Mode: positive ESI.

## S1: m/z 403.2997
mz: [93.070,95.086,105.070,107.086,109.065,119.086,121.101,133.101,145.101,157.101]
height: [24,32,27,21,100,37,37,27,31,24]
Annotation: Tentative formulas, best first: C29H39O+ (score 0.88, explains 100%); C21H43N2O3S+ (score 0.12, explains 100%). If C29H39O+: assigned ions: 157.101 C12H13+, 145.101 C11H13+, 133.101 C10H13+, 119.086 C9H11+, 109.065 C7H9O+, 107.086 C8H11+, 105.070 C8H9+, 95.086 C7H11+, 93.070 C7H9+. Eluted at 9.3 min.

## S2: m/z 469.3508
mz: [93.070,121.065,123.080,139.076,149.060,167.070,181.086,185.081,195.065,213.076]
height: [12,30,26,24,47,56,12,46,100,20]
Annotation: Tentative composition C27H49O6+. (p = 0.74). Eluted at 9.4 min.
Annotated peaks: 93.070 C7H9+; 121.065 C8H9O+; 123.080 C8H11O+; 139.076 C8H11O2+; 149.060 C9H9O2+; 167.070 C9H11O3+; 181.086 C10H13O3+; 185.081 C9H13O4+; 195.065 C10H11O4+; 213.076 C10H13O5+

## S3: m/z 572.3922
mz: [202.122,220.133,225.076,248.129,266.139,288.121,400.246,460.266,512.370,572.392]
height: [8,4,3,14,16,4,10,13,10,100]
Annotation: Neutral losses: C2H4O2 to 512.370. Tentative formulas, best first: C27H59NO9P+ (score 0.16, explains 97%). Eluted at 9.3 min.

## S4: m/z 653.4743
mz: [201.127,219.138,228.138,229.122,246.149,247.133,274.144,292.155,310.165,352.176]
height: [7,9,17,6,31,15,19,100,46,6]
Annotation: Tentative composition C36H65N2O8+. (p = 0.70). Eluted at 9.2 min.
Annotated peaks: 201.127 C14H17O+; 219.138 C14H19O2+; 228.138 C15H18NO+; 229.122 C15H17O2+; 246.149 C15H20NO2+; 247.133 C15H19O3+; 274.144 C16H20NO3+; 292.155 C16H22NO4+; 310.165 C16H24NO5+; 352.176 C18H26NO6+

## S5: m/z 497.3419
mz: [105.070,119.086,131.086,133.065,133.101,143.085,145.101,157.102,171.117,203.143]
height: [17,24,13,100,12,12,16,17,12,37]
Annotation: Tentatively CC(C=O)=CC=CC(C)=CC=CC(C)=CC=CC=C(C)C=CC=C(C)C=CC1=C(C)C(=O)CCC1(C)C or a related isomer (C35H44O2, [M+H]+). Likely class: Prenol lipids. (p = 0.52). Eluted at 9.1 min.
Annotated peaks: 105.070 C8H9+; 119.086 C9H11+; 131.086 C10H11+; 133.065 C9H9O+; 133.101 C10H13+; 143.085 C11H11+; 145.101 C11H13+; 157.102 C12H13+; 171.117 C13H15+; 203.143 C14H19O+
Ranked candidates: CC(C=O)=CC=CC(C)=CC=CC(C)=CC=CC=C(C)C=CC=C(C)C=CC1=C(C)C(=O)CCC1(C)C as [M+H]+ 0.26; CC(C=CC=C(C)C=CC(=O)C(C)(C)O)=CC=CC=C(C)C=CC=C(C)C=CC1=C(C)C(=O)CCC1(C)C as [M+H-H2O]+ 0.05; CC(=O)C=CC=CC(C)=CC=CC(C)=CC=CC=C(C)C=CC=C(C)C=CC1=C(C)C(=O)CCC1(C)C as [M+H]+ (in silico) 0.05; none of these 0.64

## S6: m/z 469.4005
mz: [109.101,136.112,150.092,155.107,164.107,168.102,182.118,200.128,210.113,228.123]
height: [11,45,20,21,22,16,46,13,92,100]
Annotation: Tentative composition C27H53N2O4+. Another ion of the same compound would help confirm this. (p = 0.54). Eluted at 9.0 min.
Annotated peaks: 109.101 C8H13+; 136.112 C9H14N+; 150.092 C9H12NO+; 155.107 C9H15O2+; 164.107 C10H14NO+; 168.102 C9H14NO2+; 182.118 C10H16NO2+; 200.128 C10H18NO3+; 210.113 C11H16NO3+; 228.123 C11H18NO4+

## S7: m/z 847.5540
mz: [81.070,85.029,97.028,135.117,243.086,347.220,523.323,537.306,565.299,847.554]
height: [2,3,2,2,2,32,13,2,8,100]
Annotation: Low-mass fragments fit 97.028 C5H5O2+, 85.029 C4H5O2+, 81.070 C6H9+. Eluted at 9.2 min.

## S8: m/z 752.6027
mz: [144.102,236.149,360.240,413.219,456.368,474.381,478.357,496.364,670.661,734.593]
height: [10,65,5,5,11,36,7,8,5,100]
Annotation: Tentative composition C44H82NO8+. This scan alone may not settle the call. (p = 0.68). Eluted at 9.5 min.
Annotated peaks: 144.102 C7H14NO2+; 236.149 C10H22NO5+; 360.240 C18H34NO6+; 456.368 C26H50NO5+; 474.381 C26H52NO6+; 496.364 C28H50NO6+; 734.593 C44H80NO7+ (loss of H2O)

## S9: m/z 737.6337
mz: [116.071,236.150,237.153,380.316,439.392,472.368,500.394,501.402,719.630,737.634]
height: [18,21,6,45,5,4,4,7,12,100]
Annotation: Low-mass fragments fit 116.071 C5H10NO2+. Eluted at 9.0 min.

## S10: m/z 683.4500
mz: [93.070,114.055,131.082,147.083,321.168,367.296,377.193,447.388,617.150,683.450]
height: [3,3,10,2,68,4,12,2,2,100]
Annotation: Likely formula C39H64O8 ([M+Na]+, ion C39H64NaO8+). Another ion of the same compound would help confirm this. (p = 0.78). Eluted at 9.4 min.
Annotated peaks: 93.070 C7H9+; 321.168 C16H26NaO5+; 367.296 C24H40NaO+; 377.193 C19H30NaO6+; 683.450 C39H64NaO8+ (precursor)

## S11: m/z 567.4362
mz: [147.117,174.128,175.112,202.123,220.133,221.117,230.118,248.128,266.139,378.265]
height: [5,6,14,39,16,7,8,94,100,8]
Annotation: Tentative composition C32H59N2O6+. (p = 0.66). Eluted at 9.2 min.
Annotated peaks: 147.117 C11H15+; 174.128 C12H16N+; 175.112 C12H15O+; 202.123 C13H16NO+; 220.133 C13H18NO2+; 221.117 C13H17O3+; 230.118 C14H16NO2+; 248.128 C14H18NO3+; 266.139 C14H20NO4+; 378.265 C22H36NO4+

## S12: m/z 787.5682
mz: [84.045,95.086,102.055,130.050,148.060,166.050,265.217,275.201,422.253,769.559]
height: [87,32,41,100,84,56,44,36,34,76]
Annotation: Tentative composition C42H79N2O11+. (p = 0.61). Eluted at 9.1 min.
Annotated peaks: 84.045 C4H6NO+; 95.086 C7H11+; 102.055 C4H8NO2+; 130.050 C5H8NO3+; 148.060 C5H10NO4+; 166.050 C8H8NO3+; 265.217 C17H29O2+; 275.201 C18H27O2+; 422.253 C23H36NO6+; 769.559 C42H77N2O10+ (loss of H2O)

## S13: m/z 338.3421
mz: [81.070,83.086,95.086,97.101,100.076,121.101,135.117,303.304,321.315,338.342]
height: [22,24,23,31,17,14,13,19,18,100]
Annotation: Likely formula C22H43NO ([M+H]+, ion C22H44NO+). Likely class: Fatty Acyls. (p = 0.98). Eluted at 9.1 min.
Annotated peaks: 81.070 C6H9+; 83.086 C6H11+; 95.086 C7H11+; 97.101 C7H13+; 100.076 C5H10NO+; 135.117 C10H15+; 303.304 C22H39+ (loss of H2O + NH3); 321.315 C22H41O+ (loss of NH3); 338.342 C22H44NO+ (precursor)

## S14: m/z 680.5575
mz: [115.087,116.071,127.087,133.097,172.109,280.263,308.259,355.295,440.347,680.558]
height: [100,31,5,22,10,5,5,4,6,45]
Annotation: Tentative composition C39H74N3O6+. (p = 0.58). Eluted at 9.3 min.
Annotated peaks: 115.087 C5H11N2O+; 116.071 C5H10NO2+; 127.087 C6H11N2O+; 133.097 C5H13N2O2+; 172.109 C7H14N3O2+; 280.263 C18H34NO+; 308.259 C19H34NO2+; 355.295 C20H39N2O3+; 440.347 C24H46N3O4+; 680.558 C39H74N3O6+ (precursor)

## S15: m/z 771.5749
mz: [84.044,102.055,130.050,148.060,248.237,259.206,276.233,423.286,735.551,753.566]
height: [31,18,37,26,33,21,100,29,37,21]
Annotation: Likely formula C42H78N2O10 ([M+H]+, ion C42H79N2O10+). (p = 0.80). Eluted at 9.3 min.
Annotated peaks: 84.044 C4H6NO+; 102.055 C4H8NO2+; 130.050 C5H8NO3+; 148.060 C5H10NO4+; 248.237 C17H30N+; 259.206 C18H27O+; 276.233 C18H30NO+; 423.286 C23H39N2O5+; 735.551 C42H75N2O8+ (loss of 2 H2O)

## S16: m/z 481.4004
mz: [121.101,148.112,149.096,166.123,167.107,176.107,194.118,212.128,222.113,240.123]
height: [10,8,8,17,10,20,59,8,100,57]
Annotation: Likely formula C28H49NO4 ([M+NH4]+, ion C28H53N2O4+). (p = 0.78). Eluted at 9.2 min.
Annotated peaks: 148.112 C10H14N+; 149.096 C10H13O+; 166.123 C10H16NO+; 167.107 C10H15O2+; 176.107 C11H14NO+; 194.118 C11H16NO2+; 212.128 C11H18NO3+; 222.113 C12H16NO3+; 240.123 C12H18NO4+

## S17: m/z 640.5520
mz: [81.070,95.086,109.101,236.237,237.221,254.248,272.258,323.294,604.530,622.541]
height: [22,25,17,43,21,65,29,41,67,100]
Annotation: Tentatively the lipid Cer 38:2;O5 (C38H73NO6, [M+H]+). (p = 0.58). Eluted at 9.1 min.
Annotated peaks: 81.070 C6H9+; 95.086 C7H11+; 109.101 C8H13+; 236.237 C16H30N+; 237.221 C16H29O+; 254.248 C16H32NO+; 272.258 C16H34NO2+; 323.294 C21H39O2+; 604.530 C38H70NO4+ (loss of 2 H2O); 622.541 C38H72NO5+ (loss of H2O)

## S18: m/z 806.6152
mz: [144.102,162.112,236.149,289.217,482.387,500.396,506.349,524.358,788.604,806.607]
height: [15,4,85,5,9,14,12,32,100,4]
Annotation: Neutral losses: H2O to 788.604. Low-mass fragments fit 144.102 C7H14NO2+. Eluted at 9.2 min.

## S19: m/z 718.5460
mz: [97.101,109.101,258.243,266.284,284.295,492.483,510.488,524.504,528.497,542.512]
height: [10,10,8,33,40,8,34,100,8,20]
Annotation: Tentatively CCCCCCCCCCCCCCCC(O)C(COC1OC(C(=O)O)C(O)C(O)C1O)NC(=O)C(O)CCCCCCCCCCCCC or a related isomer (C39H75NO10, [M+H]+). (p = 0.52). Eluted at 9.2 min.
Annotated peaks: 97.101 C7H13+; 109.101 C8H13+; 258.243 C15H32NO2+; 266.284 C18H36N+; 284.295 C18H38NO+; 510.488 C32H64NO3+; 524.504 C33H66NO3+; 528.497 C32H66NO4+; 542.512 C33H68NO4+
Ranked candidates for C39H75NO10 [M+H]+: CCCCCCCCCCCCCCCC(O)C(COC1OC(C(=O)O)C(O)C(O)C1O)NC(=O)C(O)CCCCCCCCCCCCC 0.52; none of these 0.48

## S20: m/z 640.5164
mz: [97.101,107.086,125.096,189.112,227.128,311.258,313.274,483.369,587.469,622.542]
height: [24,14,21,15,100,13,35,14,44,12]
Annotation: Tentative composition C37H70NO7+. Eluted at 9.4 min.
Annotated peaks: 97.101 C7H13+; 107.086 C8H11+; 125.096 C8H13O+; 189.112 C9H17O4+; 227.128 C12H19O4+; 311.258 C19H35O3+; 313.274 C19H37O3+; 483.369 C28H51O6+; 587.469 C37H63O5+ (loss of 2 H2O + NH3)

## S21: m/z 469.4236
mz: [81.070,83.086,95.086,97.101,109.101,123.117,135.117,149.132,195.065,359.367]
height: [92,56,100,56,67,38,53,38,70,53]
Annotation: Probably MG 26:1, C29H56O4, as [M+H]+. (p = 0.89). Eluted at 9.3 min.
Annotated peaks: 81.070 C6H9+; 83.086 C6H11+; 95.086 C7H11+; 97.101 C7H13+; 109.101 C8H13+; 123.117 C9H15+; 135.117 C10H15+; 149.132 C11H17+; 359.367 C26H47+

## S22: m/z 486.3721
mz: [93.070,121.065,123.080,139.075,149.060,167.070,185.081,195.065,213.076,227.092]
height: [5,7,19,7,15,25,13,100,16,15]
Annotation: Low-mass fragments fit 123.080 C8H11O+, 121.065 C8H9O+, 93.070 C7H9+. Eluted at 9.3 min.

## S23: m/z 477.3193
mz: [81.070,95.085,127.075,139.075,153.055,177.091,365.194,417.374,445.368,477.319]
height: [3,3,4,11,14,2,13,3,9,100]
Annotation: Likely formula C26H46O6 ([M+Na]+, ion C26H46NaO6+). This scan alone may not settle the call. (p = 0.83). Eluted at 8.8 min.
Annotated peaks: 81.070 C6H9+; 95.085 C7H11+; 127.075 C7H11O2+; 139.075 C8H11O2+; 153.055 C8H9O3+; 177.091 C11H13O2+; 365.194 C18H30NaO6+; 477.319 C26H46NaO6+ (precursor)

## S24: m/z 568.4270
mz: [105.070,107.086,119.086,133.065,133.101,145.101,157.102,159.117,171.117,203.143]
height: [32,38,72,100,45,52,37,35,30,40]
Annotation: Low-mass fragments fit 171.117 C13H15+, 159.117 C12H15+, 157.102 C12H13+, 145.101 C11H13+, 133.101 C10H13+, 119.086 C9H11+, 107.086 C8H11+, 105.070 C8H9+. Tentative formulas, best first: C38H54N3O+ (score 0.23, explains 96%). Eluted at 9.5 min.

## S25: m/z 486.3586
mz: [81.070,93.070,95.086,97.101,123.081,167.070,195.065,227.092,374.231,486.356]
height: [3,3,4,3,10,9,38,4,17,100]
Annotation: Low-mass fragments fit 123.081 C8H11O+, 97.101 C7H13+, 95.086 C7H11+, 93.070 C7H9+, 81.070 C6H9+. Eluted at 9.3 min.

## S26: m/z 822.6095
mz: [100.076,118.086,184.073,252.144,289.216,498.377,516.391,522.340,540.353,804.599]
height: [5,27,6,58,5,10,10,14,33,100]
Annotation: Neutral losses: H2O to 804.599. Low-mass fragments fit 118.086 C5H12NO2+, 100.076 C5H10NO+. Eluted at 9.0 min.

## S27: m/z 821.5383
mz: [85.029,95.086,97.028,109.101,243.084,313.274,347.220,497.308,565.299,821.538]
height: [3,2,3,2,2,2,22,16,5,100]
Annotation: Low-mass fragments fit 109.101 C8H13+, 97.028 C5H5O2+, 95.086 C7H11+, 85.029 C4H5O2+. Eluted at 9.1 min.

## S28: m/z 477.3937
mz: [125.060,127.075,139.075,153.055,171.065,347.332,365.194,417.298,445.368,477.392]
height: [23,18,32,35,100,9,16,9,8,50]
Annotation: Likely formula C30H52O4 ([M+H]+, ion C30H53O4+). (p = 0.74). Eluted at 8.9 min.
Annotated peaks: 125.060 C7H9O2+; 127.075 C7H11O2+; 139.075 C8H11O2+; 153.055 C8H9O3+; 171.065 C8H11O4+; 347.332 C24H43O+; 445.368 C29H49O3+ (loss of CH4O); 477.392 C30H53O4+ (precursor)

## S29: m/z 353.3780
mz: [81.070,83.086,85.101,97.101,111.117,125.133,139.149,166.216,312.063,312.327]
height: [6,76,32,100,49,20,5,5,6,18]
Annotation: Likely formula C24H48O ([M+H]+, ion C24H49O+). Likely class: Fatty Acyls. (p = 0.84). Eluted at 9.0 min.
Annotated peaks: 81.070 C6H9+; 83.086 C6H11+; 85.101 C6H13+; 97.101 C7H13+; 111.117 C8H15+; 125.133 C9H17+; 139.149 C10H19+

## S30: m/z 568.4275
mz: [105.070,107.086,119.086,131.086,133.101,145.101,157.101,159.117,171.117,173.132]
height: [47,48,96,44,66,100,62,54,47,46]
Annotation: Low-mass fragments fit 173.132 C13H17+, 171.117 C13H15+, 159.117 C12H15+, 157.101 C12H13+, 145.101 C11H13+, 133.101 C10H13+, 131.086 C10H11+, 119.086 C9H11+, 107.086 C8H11+, 105.070 C8H9+. Tentative formulas, best first: C36H59NO2P+ (score 0.14, explains 100%). Eluted at 9.0 min.

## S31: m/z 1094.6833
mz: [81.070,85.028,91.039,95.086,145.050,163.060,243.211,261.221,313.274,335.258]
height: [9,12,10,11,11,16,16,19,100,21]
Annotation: Low-mass fragments fit 145.050 C6H9O4+, 95.086 C7H11+, 91.039 C3H7O3+, 85.028 C4H5O2+, 81.070 C6H9+. Eluted at 9.1 min.

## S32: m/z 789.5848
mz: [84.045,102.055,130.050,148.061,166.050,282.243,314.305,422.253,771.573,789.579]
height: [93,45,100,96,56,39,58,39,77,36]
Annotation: Neutral losses: H2O to 771.573. Low-mass fragments fit 148.061 C5H10NO4+, 130.050 C5H8NO3+, 102.055 C4H8NO2+, 84.045 C4H6NO+. Commonly read as 84.045 (glutamate or glutamine fragment), though other structures fit. Eluted at 9.6 min.

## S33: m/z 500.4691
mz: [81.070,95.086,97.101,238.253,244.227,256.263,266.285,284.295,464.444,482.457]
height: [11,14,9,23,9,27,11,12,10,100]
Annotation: Tentatively the lipid Cer 30:0;O3 (C30H61NO4, [M+H]+). (p = 0.55). Eluted at 9.4 min.
Annotated peaks: 81.070 C6H9+; 95.086 C7H11+; 97.101 C7H13+; 238.253 C16H32N+; 244.227 C14H30NO2+; 256.263 C16H34NO+; 266.285 C18H36N+; 284.295 C18H38NO+; 482.457 C30H60NO3+ (loss of H2O)

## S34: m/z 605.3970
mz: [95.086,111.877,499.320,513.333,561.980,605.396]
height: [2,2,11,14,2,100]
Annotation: Likely formula C40H54O3 ([M+Na]+, ion C40H54NaO3+). Likely class: Prenol lipids. Another ion of the same compound would help confirm this. (p = 0.89). Eluted at 9.0 min.
Annotated peaks: 95.086 C7H11+; 513.333 C33H46NaO3+ (loss of C7H8); 605.396 C40H54NaO3+ (precursor)

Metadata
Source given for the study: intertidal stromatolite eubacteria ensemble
Instrument: Q Exactive
Preparation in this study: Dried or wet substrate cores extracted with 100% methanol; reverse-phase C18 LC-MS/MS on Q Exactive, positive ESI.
Extract: methanol (100%)
Setting: Middle of pool
Time: day 2
Method: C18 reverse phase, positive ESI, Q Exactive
Material: stromatolite substrate core
Core depth: 0-1cm
Study: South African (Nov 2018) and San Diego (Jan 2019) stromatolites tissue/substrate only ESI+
